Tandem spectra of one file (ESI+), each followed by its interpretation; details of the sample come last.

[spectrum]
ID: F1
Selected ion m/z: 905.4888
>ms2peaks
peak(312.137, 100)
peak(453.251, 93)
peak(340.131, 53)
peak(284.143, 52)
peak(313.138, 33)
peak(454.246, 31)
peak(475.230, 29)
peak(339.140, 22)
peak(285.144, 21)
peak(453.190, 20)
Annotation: Likely formula C25H32N4O4 ([2M+H]+, ion C50H65N8O8+). This ion alone may not settle the call. Estimated probability 0.76. It comes off at 329 s.

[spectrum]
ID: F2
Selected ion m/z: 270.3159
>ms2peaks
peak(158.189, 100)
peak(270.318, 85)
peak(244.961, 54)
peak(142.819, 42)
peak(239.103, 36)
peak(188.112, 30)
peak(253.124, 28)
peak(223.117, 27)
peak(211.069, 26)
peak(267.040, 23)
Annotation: Ion formula probably C18H40N+. Some main peaks are unassigned, so the spectrum may be mixed. It comes off at 328 s.

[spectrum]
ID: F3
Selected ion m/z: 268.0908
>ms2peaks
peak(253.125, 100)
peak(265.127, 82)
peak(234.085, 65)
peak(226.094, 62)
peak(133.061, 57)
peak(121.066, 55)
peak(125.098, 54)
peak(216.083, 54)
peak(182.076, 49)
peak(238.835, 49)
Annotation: No annotation. It comes off at 333 s.

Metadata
Acquired on: maXis
Method: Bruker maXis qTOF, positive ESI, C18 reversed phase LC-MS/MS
Material: natural product library compound MLS001141389
Run type: standard
Study: NIH Natural Products Library
Repository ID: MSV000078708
